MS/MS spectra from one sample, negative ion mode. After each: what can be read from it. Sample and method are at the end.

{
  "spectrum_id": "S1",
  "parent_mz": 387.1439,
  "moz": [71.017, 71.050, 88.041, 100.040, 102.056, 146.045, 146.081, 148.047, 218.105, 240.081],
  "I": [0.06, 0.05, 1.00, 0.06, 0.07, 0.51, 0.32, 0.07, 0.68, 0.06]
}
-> Low-mass fragments fit 102.056 C4H8NO2-, 100.040 C4H6NO2-, 88.041 C3H6NO2-. It comes off at 4.5 min.

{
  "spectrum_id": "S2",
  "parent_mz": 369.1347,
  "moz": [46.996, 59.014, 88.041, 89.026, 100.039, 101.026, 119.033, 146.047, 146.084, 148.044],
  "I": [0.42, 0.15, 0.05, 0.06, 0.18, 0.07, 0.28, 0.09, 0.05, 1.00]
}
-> Low-mass fragments fit 88.041 C3H6NO2-, 59.014 C2H3O2-. It comes off at 4.5 min.

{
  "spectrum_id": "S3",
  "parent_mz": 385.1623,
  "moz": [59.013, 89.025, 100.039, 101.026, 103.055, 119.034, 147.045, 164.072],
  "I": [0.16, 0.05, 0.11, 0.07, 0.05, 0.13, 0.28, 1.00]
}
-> Ion formula probably C17H25N2O8-. Estimated probability 0.59. It comes off at 4.5 min.
Peaks:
- 59.013 = C2H3O2-
- 89.025 = C3H5O3-
- 103.055 = C8H7-
- 119.034 = C4H7O4-
- 147.045 = C9H7O2-
- 164.072 = C9H10NO2-

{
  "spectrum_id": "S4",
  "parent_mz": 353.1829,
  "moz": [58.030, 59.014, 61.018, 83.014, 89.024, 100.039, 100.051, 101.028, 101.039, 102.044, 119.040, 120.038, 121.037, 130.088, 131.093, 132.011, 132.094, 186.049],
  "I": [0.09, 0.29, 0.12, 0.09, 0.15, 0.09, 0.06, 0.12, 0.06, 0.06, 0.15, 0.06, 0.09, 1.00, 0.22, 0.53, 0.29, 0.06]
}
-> Low-mass fragments fit 89.024 C3H5O3-, 83.014 C4H3O2-, 59.014 C2H3O2-, 58.030 C2H4NO-. Commonly read as 89.024 (lactate), though other structures fit. It comes off at 4.5 min.

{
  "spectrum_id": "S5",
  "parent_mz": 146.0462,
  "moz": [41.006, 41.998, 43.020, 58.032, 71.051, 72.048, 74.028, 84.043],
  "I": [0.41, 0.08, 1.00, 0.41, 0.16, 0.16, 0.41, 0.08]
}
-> Ion formula probably C5H8NO4-. A better scan would help confirm this. Some main peaks are unassigned, so the spectrum may be mixed. It comes off at 4.5 min.

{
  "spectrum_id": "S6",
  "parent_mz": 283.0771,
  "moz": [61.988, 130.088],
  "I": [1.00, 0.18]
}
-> Formula candidates: C8H15N2O9-, score 0.22; C12H15N2O4S-, score 0.08. The spectrum may be mixed. It comes off at 4.5 min.

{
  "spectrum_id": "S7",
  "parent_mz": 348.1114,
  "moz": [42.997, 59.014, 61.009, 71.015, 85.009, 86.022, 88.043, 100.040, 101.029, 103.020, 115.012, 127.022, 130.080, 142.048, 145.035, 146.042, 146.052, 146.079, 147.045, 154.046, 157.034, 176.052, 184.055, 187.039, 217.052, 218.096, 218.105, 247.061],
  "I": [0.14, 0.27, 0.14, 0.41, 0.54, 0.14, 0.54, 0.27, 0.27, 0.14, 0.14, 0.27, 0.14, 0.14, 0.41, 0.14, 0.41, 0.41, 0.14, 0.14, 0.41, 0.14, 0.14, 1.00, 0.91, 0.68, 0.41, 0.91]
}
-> Low-mass fragments fit 100.040 C4H6NO2-, 59.014 C2H3O2-. It comes off at 4.5 min.

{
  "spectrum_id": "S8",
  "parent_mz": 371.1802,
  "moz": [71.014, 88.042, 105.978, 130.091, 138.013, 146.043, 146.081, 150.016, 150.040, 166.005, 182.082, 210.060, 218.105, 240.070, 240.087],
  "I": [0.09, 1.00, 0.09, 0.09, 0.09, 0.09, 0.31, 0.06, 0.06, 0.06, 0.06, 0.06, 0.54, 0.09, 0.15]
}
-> Low-mass fragments fit 88.042 C3H6NO2-, 71.014 C3H3O2-. It comes off at 4.5 min.

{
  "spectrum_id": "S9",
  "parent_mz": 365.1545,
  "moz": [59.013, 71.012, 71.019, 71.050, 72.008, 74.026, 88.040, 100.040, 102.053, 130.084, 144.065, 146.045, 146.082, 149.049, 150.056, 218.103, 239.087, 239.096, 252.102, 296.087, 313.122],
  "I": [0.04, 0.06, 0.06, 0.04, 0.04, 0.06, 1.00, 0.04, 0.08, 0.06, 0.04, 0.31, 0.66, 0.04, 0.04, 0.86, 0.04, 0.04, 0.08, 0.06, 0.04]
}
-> Low-mass fragments fit 146.082 C6H12NO3-, 88.040 C3H6NO2-, 74.026 C2H4NO2-. It comes off at 4.5 min.

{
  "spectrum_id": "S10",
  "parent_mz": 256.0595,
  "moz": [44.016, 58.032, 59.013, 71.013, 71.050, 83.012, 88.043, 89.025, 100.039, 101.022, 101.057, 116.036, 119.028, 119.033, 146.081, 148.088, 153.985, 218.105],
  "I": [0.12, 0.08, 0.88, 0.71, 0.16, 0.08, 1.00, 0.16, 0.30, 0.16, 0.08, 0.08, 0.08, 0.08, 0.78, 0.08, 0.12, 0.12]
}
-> Ion formula probably C8H15ClNO6-. A better scan would help confirm this. It comes off at 4.5 min.

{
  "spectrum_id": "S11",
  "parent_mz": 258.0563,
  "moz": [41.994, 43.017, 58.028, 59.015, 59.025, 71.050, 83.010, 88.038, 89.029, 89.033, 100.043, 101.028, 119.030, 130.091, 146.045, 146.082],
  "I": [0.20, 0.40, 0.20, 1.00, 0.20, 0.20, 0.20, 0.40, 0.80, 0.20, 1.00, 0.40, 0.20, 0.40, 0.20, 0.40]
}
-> Ion formula probably C8H15ClNO6-. The selected precursor is its M+2 isotope peak. It comes off at 4.5 min.

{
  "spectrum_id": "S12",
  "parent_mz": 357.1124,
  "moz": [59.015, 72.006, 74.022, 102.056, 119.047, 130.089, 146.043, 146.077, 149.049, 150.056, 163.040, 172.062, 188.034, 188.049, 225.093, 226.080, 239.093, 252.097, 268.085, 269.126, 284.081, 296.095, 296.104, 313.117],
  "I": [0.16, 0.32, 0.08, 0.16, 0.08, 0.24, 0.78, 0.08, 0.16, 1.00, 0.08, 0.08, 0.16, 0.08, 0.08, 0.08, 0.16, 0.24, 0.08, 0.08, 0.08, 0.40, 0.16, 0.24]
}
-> Low-mass fragments fit 102.056 C4H8NO2-, 59.015 C2H3O2-. It comes off at 4.5 min.

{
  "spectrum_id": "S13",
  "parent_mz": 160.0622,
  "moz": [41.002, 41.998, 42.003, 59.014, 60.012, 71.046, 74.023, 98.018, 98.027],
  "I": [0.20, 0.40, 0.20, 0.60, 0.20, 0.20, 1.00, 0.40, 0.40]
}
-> Tentatively N-acetyl-threonine, CC(=O)NC(C(=O)O)C(C)O (C6H11NO4, [M-H]-). Estimated probability 0.51. It comes off at 4.5 min.
Peaks:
- 41.002 = C2HO- (loss of C4H9NO3)
- 41.998 = CNO- (loss of C5H10O3)
- 59.014 = C2H3O2- (loss of C4H7NO2)
- 74.023 = C2H4NO2- (loss of C4H6O2)
Ranked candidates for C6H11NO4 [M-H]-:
- N-acetyl-threonine, CC(=O)NC(C(=O)O)C(C)O, p=0.51
- none of these, p=0.49

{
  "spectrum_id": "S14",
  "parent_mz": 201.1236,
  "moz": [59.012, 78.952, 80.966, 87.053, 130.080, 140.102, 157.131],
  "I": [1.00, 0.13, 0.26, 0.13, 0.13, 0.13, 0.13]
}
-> Ion formula probably C9H17N2O3-. A better scan would help confirm this. Some main peaks are unassigned, so the spectrum may be mixed. It comes off at 4.5 min.

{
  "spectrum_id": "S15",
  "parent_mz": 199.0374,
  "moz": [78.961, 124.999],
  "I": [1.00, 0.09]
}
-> Composition C5H12O6P-; not identified further. A better scan would help confirm this. It comes off at 4.5 min.

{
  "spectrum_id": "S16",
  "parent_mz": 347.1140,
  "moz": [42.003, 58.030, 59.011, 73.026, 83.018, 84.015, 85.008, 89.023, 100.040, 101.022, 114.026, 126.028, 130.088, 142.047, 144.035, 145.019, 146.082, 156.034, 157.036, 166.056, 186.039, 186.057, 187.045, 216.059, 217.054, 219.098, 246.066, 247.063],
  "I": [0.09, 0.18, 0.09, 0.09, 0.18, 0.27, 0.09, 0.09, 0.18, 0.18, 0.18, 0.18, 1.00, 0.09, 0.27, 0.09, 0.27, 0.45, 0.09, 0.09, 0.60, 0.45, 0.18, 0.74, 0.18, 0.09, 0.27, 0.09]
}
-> Mass differences fit C8H13NO5 to 144.035. Low-mass fragments fit 146.082 C6H12NO3-, 100.040 C4H6NO2-, 58.030 C2H4NO-. It comes off at 4.5 min.

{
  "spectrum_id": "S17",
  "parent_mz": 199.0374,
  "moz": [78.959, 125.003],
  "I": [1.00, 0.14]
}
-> Reads as inorganic or metal-containing ion. A better scan would help confirm this. Estimated probability 0.73. It comes off at 4.5 min.

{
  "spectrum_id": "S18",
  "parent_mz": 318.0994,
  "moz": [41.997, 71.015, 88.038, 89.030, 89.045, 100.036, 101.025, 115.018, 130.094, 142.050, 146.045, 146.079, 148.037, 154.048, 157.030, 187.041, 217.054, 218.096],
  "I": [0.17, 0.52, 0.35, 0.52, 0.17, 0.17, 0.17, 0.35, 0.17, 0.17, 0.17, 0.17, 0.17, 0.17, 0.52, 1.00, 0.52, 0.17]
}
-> Mass differences fit C8H13NO5 to 115.018. Low-mass fragments fit 101.025 C4H5O3-. It comes off at 4.5 min.

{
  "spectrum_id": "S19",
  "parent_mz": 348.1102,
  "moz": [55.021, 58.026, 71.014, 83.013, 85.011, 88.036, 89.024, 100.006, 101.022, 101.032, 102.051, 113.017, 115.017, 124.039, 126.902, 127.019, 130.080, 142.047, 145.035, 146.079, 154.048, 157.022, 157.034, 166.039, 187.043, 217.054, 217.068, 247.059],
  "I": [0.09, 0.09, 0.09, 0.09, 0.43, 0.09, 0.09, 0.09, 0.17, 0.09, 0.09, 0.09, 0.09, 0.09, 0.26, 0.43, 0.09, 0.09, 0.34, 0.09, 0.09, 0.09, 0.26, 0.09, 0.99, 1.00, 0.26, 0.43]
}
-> Low-mass fragments fit 89.024 C3H5O3-, 71.014 C3H3O2-. It comes off at 4.5 min.

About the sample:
Species: Homo sapiens
MS platform: ABI Sciex 6600 TripleTOF
Sample: genotype: wild type; material: Cultured cells; strain: PLC/PRF/5 (PLC) hepatocellular carcinoma cell line; chromatography: HILIC; ACQUITY UPLC BEH Amide (100 x 2.1mm,1.7um)
Dataset: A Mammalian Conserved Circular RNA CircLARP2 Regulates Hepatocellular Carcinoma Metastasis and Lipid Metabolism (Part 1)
